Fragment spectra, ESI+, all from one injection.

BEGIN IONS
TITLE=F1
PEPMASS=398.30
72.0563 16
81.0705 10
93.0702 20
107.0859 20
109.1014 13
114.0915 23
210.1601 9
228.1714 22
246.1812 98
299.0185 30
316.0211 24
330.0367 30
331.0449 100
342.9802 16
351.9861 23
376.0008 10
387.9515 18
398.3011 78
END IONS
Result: Small ions: 114.0915 C6H12NO+, 109.1014 C8H13+, 107.0859 C8H11+, 93.0702 C7H9+, 81.0705 C6H9+. Eluted at 173 s.

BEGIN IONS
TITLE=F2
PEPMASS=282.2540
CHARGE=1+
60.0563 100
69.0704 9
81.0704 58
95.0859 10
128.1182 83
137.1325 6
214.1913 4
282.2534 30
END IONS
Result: Small ions: 137.1325 C10H17+, 128.1182 C6H14N3+, 95.0859 C7H11+, 81.0704 C6H9+, 69.0704 C5H9+. Eluted at 177 s.

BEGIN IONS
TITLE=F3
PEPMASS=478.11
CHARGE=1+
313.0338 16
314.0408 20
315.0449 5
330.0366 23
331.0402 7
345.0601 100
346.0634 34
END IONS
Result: No annotation. Eluted at 177 s.

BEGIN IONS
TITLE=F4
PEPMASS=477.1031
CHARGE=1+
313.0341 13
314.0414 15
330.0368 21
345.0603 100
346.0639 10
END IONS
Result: No annotation. Eluted at 176 s.

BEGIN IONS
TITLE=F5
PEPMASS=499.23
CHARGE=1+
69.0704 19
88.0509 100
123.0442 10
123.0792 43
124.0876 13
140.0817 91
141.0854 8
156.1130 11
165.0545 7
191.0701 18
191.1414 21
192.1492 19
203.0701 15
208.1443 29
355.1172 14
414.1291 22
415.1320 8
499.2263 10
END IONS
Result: Small ions: 156.1130 C7H14N3O+, 140.0817 C6H10N3O+, 124.0876 C6H10N3+, 123.0442 C7H7O2+, 69.0704 C5H9+. Eluted at 177 s.

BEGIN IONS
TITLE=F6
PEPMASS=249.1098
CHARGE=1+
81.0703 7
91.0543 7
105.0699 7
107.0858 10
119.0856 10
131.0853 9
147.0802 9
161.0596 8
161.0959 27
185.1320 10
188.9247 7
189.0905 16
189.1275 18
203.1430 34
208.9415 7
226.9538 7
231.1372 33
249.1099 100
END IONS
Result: Small ions: 119.0856 C9H11+, 107.0858 C8H11+, 105.0699 C8H9+, 91.0543 C7H7+, 81.0703 C6H9+. Commonly read as 91.0543 (benzyl or tropylium), though other structures fit. Eluted at 180 s.

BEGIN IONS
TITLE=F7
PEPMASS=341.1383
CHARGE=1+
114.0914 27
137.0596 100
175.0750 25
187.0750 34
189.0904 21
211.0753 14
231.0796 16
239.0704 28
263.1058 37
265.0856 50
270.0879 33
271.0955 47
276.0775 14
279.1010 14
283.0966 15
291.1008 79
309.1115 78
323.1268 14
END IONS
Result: Small ions: 114.0914 C6H12NO+. Eluted at 180 s.

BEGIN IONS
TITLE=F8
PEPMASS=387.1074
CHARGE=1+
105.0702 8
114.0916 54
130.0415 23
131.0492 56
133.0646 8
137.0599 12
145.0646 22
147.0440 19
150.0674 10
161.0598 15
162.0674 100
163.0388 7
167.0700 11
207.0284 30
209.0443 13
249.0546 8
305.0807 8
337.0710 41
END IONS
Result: Small ions: 114.0916 C6H12NO+, 105.0702 C8H9+. Eluted at 177 s.

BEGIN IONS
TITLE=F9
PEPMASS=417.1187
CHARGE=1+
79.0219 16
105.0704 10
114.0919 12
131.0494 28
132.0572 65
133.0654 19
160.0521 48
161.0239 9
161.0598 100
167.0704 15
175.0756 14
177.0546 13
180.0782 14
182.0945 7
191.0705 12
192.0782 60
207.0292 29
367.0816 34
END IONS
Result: Small ions: 114.0919 C6H12NO+, 105.0704 C8H9+. Eluted at 174 s.

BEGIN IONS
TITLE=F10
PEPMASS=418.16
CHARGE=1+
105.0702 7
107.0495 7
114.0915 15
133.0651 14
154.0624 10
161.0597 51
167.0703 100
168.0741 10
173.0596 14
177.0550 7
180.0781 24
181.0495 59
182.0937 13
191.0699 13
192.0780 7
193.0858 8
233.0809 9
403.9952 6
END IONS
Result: Small ions: 114.0915 C6H12NO+, 107.0495 C7H7O+, 105.0702 C8H9+. Eluted at 176 s.

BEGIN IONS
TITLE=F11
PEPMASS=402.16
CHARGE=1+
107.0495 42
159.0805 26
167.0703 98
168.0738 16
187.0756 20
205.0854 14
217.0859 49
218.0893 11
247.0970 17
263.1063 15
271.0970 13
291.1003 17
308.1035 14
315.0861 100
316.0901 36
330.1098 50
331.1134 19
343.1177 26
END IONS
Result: Reads as calcium adduct ion (CaC14H34O8S+). Eluted at 175 s.

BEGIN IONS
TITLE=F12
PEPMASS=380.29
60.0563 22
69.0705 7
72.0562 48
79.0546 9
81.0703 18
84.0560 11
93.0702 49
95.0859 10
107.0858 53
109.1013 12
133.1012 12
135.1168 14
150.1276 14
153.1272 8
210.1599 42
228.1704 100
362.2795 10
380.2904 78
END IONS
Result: Small ions: 150.1276 C10H16N+, 133.1012 C10H13+, 109.1013 C8H13+, 107.0858 C8H11+, 95.0859 C7H11+, 93.0702 C7H9+, 84.0560 C3H6N3+, 81.0703 C6H9+, 79.0546 C6H7+, 72.0562 C2H6N3+, 69.0705 C5H9+. Eluted at 172 s.

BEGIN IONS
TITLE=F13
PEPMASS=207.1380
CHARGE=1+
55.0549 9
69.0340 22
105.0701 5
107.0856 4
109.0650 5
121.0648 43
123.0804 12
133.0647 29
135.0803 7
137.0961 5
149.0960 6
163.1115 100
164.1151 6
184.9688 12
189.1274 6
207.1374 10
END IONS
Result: Small ions: 149.0960 C10H13O+, 137.0961 C9H13O+, 123.0804 C8H11O+, 121.0648 C8H9O+, 109.0650 C7H9O+, 69.0340 C4H5O+, 55.0549 C4H7+. Eluted at 180 s.

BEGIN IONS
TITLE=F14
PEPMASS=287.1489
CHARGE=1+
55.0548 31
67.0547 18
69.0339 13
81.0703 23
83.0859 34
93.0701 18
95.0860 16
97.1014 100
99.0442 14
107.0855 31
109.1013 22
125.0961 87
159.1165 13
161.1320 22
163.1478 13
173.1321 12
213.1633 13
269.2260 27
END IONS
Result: Small ions: 125.0961 C8H13O+, 109.1013 C8H13+, 107.0855 C8H11+, 99.0442 C5H7O2+, 97.1014 C7H13+, 95.0860 C7H11+, 93.0701 C7H9+, 83.0859 C6H11+, 81.0703 C6H9+, 69.0339 C4H5O+, 67.0547 C5H7+, 55.0548 C4H7+. Eluted at 172 s.

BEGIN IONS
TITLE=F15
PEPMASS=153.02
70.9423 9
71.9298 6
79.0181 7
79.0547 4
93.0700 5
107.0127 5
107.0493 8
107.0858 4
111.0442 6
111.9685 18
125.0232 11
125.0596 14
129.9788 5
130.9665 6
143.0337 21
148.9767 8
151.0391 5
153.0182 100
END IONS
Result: Small ions: 125.0232 C6H5O3+, 79.0181 C5H3O+. Eluted at 172 s.

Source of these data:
Organism or sample type: Euphorbiaceae
MS platform: Q-Exactive Plus
Study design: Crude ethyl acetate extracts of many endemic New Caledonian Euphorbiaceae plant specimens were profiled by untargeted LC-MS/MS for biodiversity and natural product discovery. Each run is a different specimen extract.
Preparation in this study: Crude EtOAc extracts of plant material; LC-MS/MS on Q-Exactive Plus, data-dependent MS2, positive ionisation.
Extract: ethyl acetate
Material: plant crude extract
Method: Q-Exactive Plus, ddMS2, positive mode
Setting: New Caledonia
Data set: New Caledonian Euphorbiaceae part2
